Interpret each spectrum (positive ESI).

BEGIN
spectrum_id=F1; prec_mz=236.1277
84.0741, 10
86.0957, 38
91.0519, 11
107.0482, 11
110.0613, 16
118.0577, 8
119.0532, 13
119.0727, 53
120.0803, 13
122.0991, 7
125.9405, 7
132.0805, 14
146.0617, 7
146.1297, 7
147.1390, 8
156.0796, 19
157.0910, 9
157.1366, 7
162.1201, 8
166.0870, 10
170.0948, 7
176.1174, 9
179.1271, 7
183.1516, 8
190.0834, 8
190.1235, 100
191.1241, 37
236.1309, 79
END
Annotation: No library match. Formula candidates: C13H18NO3+ 0.87. Top candidate: [M+H]+ of C13H17NO3. Under C13H18NO3+: fragments: 190.1235 C12H16NO+, 170.0948 C12H12N+, 166.0870 C9H12NO2+, 156.0796 C11H10N+, 132.0805 C9H10N+, 120.0803 C8H10N+, 110.0613 C6H8NO+, 107.0482 C7H7O+, 86.0957 C5H12N+. RT = 1.0 min

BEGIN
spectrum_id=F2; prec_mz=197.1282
84.0808, 12 (C5H10N+)
86.0959, 9 (C5H12N+)
94.0741, 4
98.0576, 4
103.0632, 3
105.0706, 38 (C8H9+ loss of C2H8N2O2)
110.0696, 4
111.0396, 5
120.0795, 62 (C8H10N+ loss of C2H7NO2)
124.1109, 6 (C8H14N+ loss of C2H3NO2)
125.0676, 3
125.0898, 3
128.9543, 4
129.0668, 4 (C5H9N2O2+ loss of C5H8)
129.1029, 4 (C6H13N2O+ loss of C4H4O)
130.0893, 5
147.1145, 10
153.1372, 3 (C9H17N2+ loss of CO2)
154.0720, 9
156.0515, 3
156.0685, 4
169.0777, 3
169.1319, 14 (C9H17N2O+ loss of CO)
176.0997, 4
180.0661, 4
180.1070, 3
181.0559, 4
197.1282, 100 (precursor)
END
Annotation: C10H17N2O2+; most likely C10H16N2O2 as [M+H]+. No structure assigned. RT = 1.0 min

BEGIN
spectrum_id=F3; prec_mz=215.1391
84.0815, 11 (C5H10N+)
85.0429, 5
86.0943, 15
101.0678, 6
101.0804, 4
113.1007, 5
114.0918, 15 (C6H12NO+)
116.0737, 6
126.0796, 8
129.0966, 4
139.0382, 4
141.0676, 9
141.1032, 58 (C7H13N2O+ loss of C3H6O2)
141.1399, 11 (C8H17N2+ loss of C2H2O3)
142.1078, 4
143.0916, 4
153.0604, 5
153.1004, 6 (C8H13N2O+ loss of C2H6O2)
153.1340, 5
169.1338, 100 (C9H17N2O+ loss of CH2O2)
170.1379, 12
187.1469, 14
194.7922, 5
197.1286, 84 (C10H17N2O2+ loss of H2O)
198.1303, 6
209.7833, 6
212.1665, 6
215.1391, 69 (precursor)
END
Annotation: C10H19N2O3+; most likely C10H18N2O3 as [M+H]+. No structure assigned. RT = 0.7 min.
Ranked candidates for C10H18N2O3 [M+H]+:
CC(C)CC1NC(=O)C(C(C)O)NC1=O 0.19
3-butan-2-yl-6-(1-hydroxyethyl)piperazine-2,5-dione, CCC(C)C1NC(=O)C(C(C)O)NC1=O (in silico) 0.05
not listed 0.76

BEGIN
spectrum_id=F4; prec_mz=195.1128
83.0580, 3
84.0436, 3 (C4H6NO+)
84.0743, 3
86.0966, 3 (C5H12N+)
95.0595, 4 (C5H7N2+)
98.0584, 16 (C5H8NO+ loss of C5H7NO)
99.0656, 2
109.9930, 3
120.0809, 26 (C8H10N+ loss of C2H5NO2)
122.0837, 2
124.0396, 3 (C6H6NO2+ loss of C4H9N)
129.1003, 3 (C6H13N2O+ loss of C4H2O)
130.0844, 5 (C6H12NO2+ loss of C4H3N)
133.0334, 3
134.0750, 2
135.0451, 11 (C8H7O2+ loss of C2H8N2)
135.0694, 3
135.0902, 3 (C8H11N2+ loss of C2H4O2)
147.1149, 10
149.0810, 2
152.0189, 3
156.0695, 3
161.0476, 3
166.0888, 4
169.1292, 3
176.0719, 3
180.0989, 3
195.1125, 100 (precursor)
END
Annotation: Tentative composition C10H15N2O2+. RT = 0.9 min

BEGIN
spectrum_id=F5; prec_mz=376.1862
84.0427, 2
84.0804, 6 (C5H10N+)
86.0956, 16 (C5H12N+)
91.0563, 2
110.0696, 4 (C5H8N3+)
116.0707, 12 (C5H10NO2+)
120.0801, 4 (C8H10N+)
129.1011, 8 (C6H13N2O+)
130.0599, 2
136.0337, 3
136.0744, 27 (C8H10NO+)
162.0914, 2
171.1123, 10 (C8H15N2O2+)
205.1186, 7 (C8H17N2O4+)
230.9633, 2
233.1286, 100 (C13H17N2O2+)
234.1311, 9
244.1213, 3
261.1231, 47 (C14H17N2O3+)
262.0997, 3
262.1279, 5
269.0789, 2
270.1810, 7
279.1325, 25 (C14H19N2O4+ loss of C5H7NO)
280.1374, 6
329.1746, 3
358.2029, 3
374.1840, 2
END
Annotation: Likely Pro-Tyr-Pro, O=C(NC(Cc1ccc(O)cc1)C(=O)N1CCCC1C(=O)O)C1CCCN1 or a close isomer (C19H25N3O5, [M+H]+). RT = 1.0 min.
Ranked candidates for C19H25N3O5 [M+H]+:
Pro-Tyr-Pro, O=C(NC(Cc1ccc(O)cc1)C(=O)N1CCCC1C(=O)O)C1CCCN1 0.71
not listed 0.29

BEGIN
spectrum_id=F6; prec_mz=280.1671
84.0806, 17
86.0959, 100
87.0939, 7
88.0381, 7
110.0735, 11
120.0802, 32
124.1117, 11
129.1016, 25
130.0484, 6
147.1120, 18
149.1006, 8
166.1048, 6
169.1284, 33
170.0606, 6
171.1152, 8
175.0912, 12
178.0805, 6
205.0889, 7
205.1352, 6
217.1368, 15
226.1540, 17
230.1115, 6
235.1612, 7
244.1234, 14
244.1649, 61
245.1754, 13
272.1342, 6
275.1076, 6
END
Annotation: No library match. No confident formula. Low-mass fragments fit 88.0381 C3H6NO2+, 86.0959 C5H12N+, 84.0806 C5H10N+. Commonly read as 84.0806 (lysine or pipecolate immonium), though other structures fit. RT = 0.9 min

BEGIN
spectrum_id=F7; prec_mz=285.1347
81.0443, 2 (C4H5N2+)
82.0515, 7
83.0591, 6 (C4H7N2+)
84.0788, 1
86.0952, 2 (C5H12N+)
93.0424, 2
95.0599, 1
110.0706, 48 (C5H8N3+)
111.0728, 1
115.0530, 1
120.0801, 19 (C8H10N+)
121.0390, 1
121.0824, 1
130.0625, 1
138.0654, 2 (C6H8N3O+)
166.0606, 6 (C7H8N3O2+)
173.1301, 1
195.0930, 1
212.1176, 15 (C13H14N3+ loss of C2H3NO2)
224.1196, 1
257.1395, 11 (C14H17N4O+ loss of CO)
258.1430, 1
266.1384, 2
267.1252, 1
268.1089, 4 (C15H14N3O2+ loss of NH3)
285.1348, 100 (precursor)
END
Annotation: Likely CYCLO(-HIS-PHE), O=C1NC(Cc2cnc[nH]2)C(=O)NC1Cc1ccccc1 or a close isomer (C15H16N4O2, [M+H]+). Likely class: Carboxylic acids and derivatives. RT = 0.8 min.
Ranked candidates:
CYCLO(-HIS-PHE), O=C1NC(Cc2cnc[nH]2)C(=O)NC1Cc1ccccc1 as [M+H]+ 0.70
Phe-his, NC(Cc1ccccc1)C(=O)NC(Cc1cnc[nH]1)C(=O)O as [M+H-H2O]+ 0.09
not listed 0.21

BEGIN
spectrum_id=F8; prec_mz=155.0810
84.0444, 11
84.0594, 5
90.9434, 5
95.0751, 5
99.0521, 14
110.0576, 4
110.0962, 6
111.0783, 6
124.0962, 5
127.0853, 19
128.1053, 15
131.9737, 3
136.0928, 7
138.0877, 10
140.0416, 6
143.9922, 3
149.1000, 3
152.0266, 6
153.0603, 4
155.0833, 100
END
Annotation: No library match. No confident formula. Neutral losses: CO to 127.0853. Low-mass fragments fit 84.0444 C4H6NO+. Commonly read as 84.0444 (glutamate or glutamine fragment), though other structures fit. RT = 1.0 min

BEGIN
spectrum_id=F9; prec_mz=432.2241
118.0647, 13 (C8H8N+)
132.0794, 4 (C9H10N+)
142.0649, 2
143.0726, 5
144.0802, 7 (C10H10N+)
146.0596, 28 (C9H8NO+)
147.0624, 2
159.0933, 5
170.0601, 4 (C11H8NO+)
188.0703, 100 (C11H10NO2+)
189.0738, 11
205.0968, 53 (C11H13N2O2+)
206.1006, 6
211.1080, 5 (C10H15N2O3+)
228.1344, 2
245.1316, 2
END
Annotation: Tentatively CC(C)CC(NC(=O)C(N)CC(N)=O)C(=O)NC(Cc1c[nH]c2ccccc12)C(=O)O or a related isomer (C21H29N5O5, [M+H]+). Likely class: Polypeptides. RT = 0.9 min.
Ranked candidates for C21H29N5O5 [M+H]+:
CC(C)CC(NC(=O)C(N)CC(N)=O)C(=O)NC(Cc1c[nH]c2ccccc12)C(=O)O 0.23
CCC(C)C(NC(=O)C(N)CC(N)=O)C(=O)NC(Cc1c[nH]c2ccccc12)C(=O)O 0.07
not listed 0.70

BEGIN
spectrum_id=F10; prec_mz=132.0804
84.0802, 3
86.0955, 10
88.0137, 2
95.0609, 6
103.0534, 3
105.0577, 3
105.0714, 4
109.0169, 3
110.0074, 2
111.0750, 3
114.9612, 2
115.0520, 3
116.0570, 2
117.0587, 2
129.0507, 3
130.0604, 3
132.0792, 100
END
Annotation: Tentative composition C9H10N+. Possibly formed in the source. RT = 0.9 min

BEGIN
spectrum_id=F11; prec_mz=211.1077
84.0791, 22 (C5H10N+)
85.0381, 81 (C3H5N2O+)
86.0958, 66 (C5H12N+)
91.0531, 16 (C7H7+)
98.0634, 11
113.0326, 18
113.1064, 29 (C6H13N2+ loss of C4H2O3)
114.0928, 30
114.1079, 24
121.0812, 13
122.0894, 9
123.0922, 18 (C7H11N2+ loss of C3H4O3)
124.1079, 12
129.0996, 11
135.0891, 29
138.1317, 32
141.1028, 100 (C7H13N2O+ loss of C3H2O2)
142.1057, 23
147.1102, 10
149.1068, 12 (C9H13N2+ loss of CH2O3)
154.0785, 21
165.0539, 14 (C9H9O3+ loss of CH6N2)
168.1546, 9
169.0947, 25
170.1033, 15
183.1486, 30
187.1179, 11
211.1049, 94 (precursor)
END
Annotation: The ion is C10H15N2O3+. Likely class: Carboxylic acids and derivatives. A better scan would help confirm this. RT = 0.7 min.
Ranked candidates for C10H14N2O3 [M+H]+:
1-acetyl-3-(2-methylpropylidene)piperazine-2,5-dione, CC(=O)N1CC(=O)NC(=CC(C)C)C1=O 0.11
not listed 0.89

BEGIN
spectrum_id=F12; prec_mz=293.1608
83.0605, 8 (C4H7N2+)
84.0435, 20 (C4H6NO+)
84.0807, 13 (C5H10N+)
86.0955, 6 (C5H12N+)
95.0594, 15 (C5H7N2+)
110.0703, 14 (C5H8N3+)
110.0952, 23 (C7H12N+)
119.0607, 8 (C7H7N2+)
129.1025, 25 (C6H13N2O+)
134.0705, 8 (C7H8N3+)
136.0864, 7 (C7H10N3+)
137.1061, 5 (C8H13N2+)
139.1239, 11 (C8H15N2+)
156.0771, 22 (C6H10N3O2+)
160.0862, 10 (C9H10N3+)
190.1365, 9
191.1185, 9 (C11H15N2O+)
202.1308, 16
204.1490, 9 (C12H18N3+ loss of C2H3NO3)
215.1336, 7
219.1595, 59 (C12H19N4+ loss of C2H2O3)
220.1634, 9
244.1680, 7
247.1549, 54 (C13H19N4O+ loss of CH2O2)
248.1587, 9
265.1655, 9 (C13H21N4O2+ loss of CO)
275.1504, 19 (C14H19N4O2+ loss of H2O)
293.1613, 100 (precursor)
END
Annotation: C14H21N4O3+; most likely C14H20N4O3 as [M+H]+. No structure assigned. Likely class: Carboxylic acids and derivatives. RT = 0.7 min

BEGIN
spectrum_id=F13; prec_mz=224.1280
86.0959, 12 (C5H12N+)
103.0526, 4
105.0690, 100 (C8H9+)
106.0736, 5
117.0679, 8
120.0773, 12
121.0630, 7 (C8H9O+)
122.0647, 3
129.1061, 3
132.0644, 6 (C5H10NO3+ loss of C7H8)
134.0957, 4
140.0938, 3
146.1028, 4
159.0938, 4
159.9680, 6
164.1091, 3
165.0997, 7
166.0810, 9
173.1280, 4
176.1072, 8 (C11H14NO+ loss of CH4O2)
177.1075, 28
181.0853, 4 (C10H13O3+ loss of C2H5N)
189.1069, 4
206.1176, 89 (C12H16NO2+ loss of H2O)
207.1185, 7
211.1006, 3
211.1369, 4
224.1297, 55 (precursor)
END
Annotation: Tentative composition C12H18NO3+. RT = 0.7 min

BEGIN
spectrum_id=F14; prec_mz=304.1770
84.0432, 3 (C4H6NO+)
84.0804, 2
86.0956, 7 (C5H12N+)
91.0547, 6 (C7H7+)
95.0605, 2
98.0592, 12 (C5H8NO+)
105.0661, 2
110.0720, 1
120.0785, 10
130.0646, 5 (C9H8N+)
144.0801, 2 (C10H10N+)
159.1161, 1
172.1143, 5
175.0849, 5
176.0881, 2
185.1629, 6
188.0697, 3 (C11H10NO2+)
200.1078, 8 (C13H14NO+)
201.1068, 2
203.1343, 1
213.1611, 2
217.1343, 16 (C13H17N2O+ loss of C2H5N3O)
218.1423, 3
245.1284, 52 (C14H17N2O2+ loss of CH5N3)
246.1338, 8
262.1559, 2
287.1502, 12 (C15H19N4O2+ loss of NH3)
304.1766, 100 (precursor)
END
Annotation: Likely N=C(N)NCCCC1NC(=O)C(Cc2ccccc2)NC1=O or a close isomer (C15H21N5O2, [M+H]+). Likely class: Carboxylic acids and derivatives. RT = 0.8 min.
Ranked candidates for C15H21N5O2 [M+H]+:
N=C(N)NCCCC1NC(=O)C(Cc2ccccc2)NC1=O 0.73
not listed 0.27

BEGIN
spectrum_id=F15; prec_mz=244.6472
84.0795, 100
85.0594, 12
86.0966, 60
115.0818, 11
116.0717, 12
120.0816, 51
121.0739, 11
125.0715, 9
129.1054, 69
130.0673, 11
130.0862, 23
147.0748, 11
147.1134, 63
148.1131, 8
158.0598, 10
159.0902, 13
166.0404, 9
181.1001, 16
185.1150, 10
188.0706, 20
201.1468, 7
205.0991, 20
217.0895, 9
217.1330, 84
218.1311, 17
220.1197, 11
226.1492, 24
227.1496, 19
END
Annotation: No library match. No confident formula. RT = 0.8 min

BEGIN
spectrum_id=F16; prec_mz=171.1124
84.0438, 2 (C4H6NO+ loss of C4H9NO)
85.0391, 2 (C3H5N2O+ loss of C5H10O)
86.0956, 18 (C5H12N+ loss of C3H3NO2)
87.0497, 4
87.1024, 2
97.0629, 9
98.0929, 4
109.0547, 1
109.0829, 1
113.0354, 3 (C4H5N2O2+ loss of C4H10)
113.1041, 2
114.0917, 8 (C6H12NO+ loss of C2H3NO)
115.0475, 2
125.9901, 1
126.0917, 13 (C7H12NO+ loss of CH3NO)
128.1102, 1
130.0332, 2
138.0508, 1
142.1027, 4
143.1163, 4 (C7H15N2O+ loss of CO)
145.0620, 1
157.0378, 1
158.0436, 2
159.0284, 1
159.0607, 2
160.0463, 1
164.0818, 3
171.1117, 100 (precursor)
END
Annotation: C8H15N2O2+; most likely C8H14N2O2 as [M+H]+. No structure assigned. Likely class: Carboxylic acids and derivatives. A better scan would help confirm this. RT = 1.0 min.
Ranked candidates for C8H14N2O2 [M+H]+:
CCC(C)C1NC(=O)CNC1=O 0.11
3-(2-methylpropyl)piperazine-2,5-dione, CC(C)CC1NC(=O)CNC1=O 0.10
3,3-diethylpiperazine-2,5-dione, CCC1(CC)NC(=O)CNC1=O 0.10
5,5-diethyl-1,3-diazinane-4,6-dione, CCC1(CC)C(=O)NCNC1=O 0.04
not listed 0.65

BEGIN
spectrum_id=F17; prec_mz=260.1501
84.0440, 40 (C4H6NO+)
84.0795, 94 (C5H10N+)
86.0962, 16 (C5H12N+)
91.0501, 5
101.0736, 6
101.1051, 7
103.0528, 6 (C8H7+)
105.0687, 8 (C8H9+)
115.0837, 7
120.0799, 26 (C8H10N+)
129.1007, 100
130.0485, 66 (C5H8NO3+)
131.0514, 6
147.0758, 15
156.0730, 4
157.1338, 9
160.1124, 4 (C11H14N+)
173.1167, 6 (C9H17O3+ loss of C3H5NO2)
181.1326, 8
186.1218, 7
195.1504, 8
214.1197, 4
227.1020, 22
231.1509, 15
244.1308, 12
244.1598, 5
245.1189, 5
258.1613, 10
END
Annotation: Tentative composition C12H22NO5+. This spectrum alone may not be enough to confirm it. RT = 0.8 min

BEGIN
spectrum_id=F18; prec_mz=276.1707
84.0798, 27 (C5H10N+)
86.0950, 18 (C5H12N+)
91.0546, 24 (C7H7+)
105.0687, 12 (C8H9+)
112.0755, 10 (C6H10NO+)
113.0327, 7 (C4H5N2O2+)
115.0512, 6 (C4H7N2O2+)
120.0799, 42 (C8H10N+)
123.0460, 7
128.1078, 5 (C7H14NO+)
132.0825, 8
141.0724, 8
144.0805, 13 (C10H10N+)
145.0669, 6
152.0724, 11
156.0791, 9 (C11H10N+)
158.0639, 8
159.0984, 13
160.0728, 7
171.1132, 6 (C8H15N2O2+)
174.0918, 9 (C11H12NO+)
175.0885, 21
186.1252, 23 (C8H16N3O2+ loss of C7H6)
231.1490, 19 (C14H19N2O+ loss of CH3NO)
259.1117, 30
259.1450, 98 (C15H19N2O2+ loss of NH3)
260.1461, 26
276.1697, 100 (precursor)
END
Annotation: Tentative composition C15H22N3O2+. RT = 0.9 min

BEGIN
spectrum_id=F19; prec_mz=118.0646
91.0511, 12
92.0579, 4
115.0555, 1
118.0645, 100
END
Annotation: The ion is C8H8N+. A better scan would help confirm this. RT = 0.9 min

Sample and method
Organism or sample type: Escherichia coli
Instrument: maXis 4G
Medium: tryptic soy broth
Extract: solid-phase extraction, methanol eluate
Material: culture supernatant
Study: AMG Bloom Attack
Tags: bacteria, cultures, bloom
MassIVE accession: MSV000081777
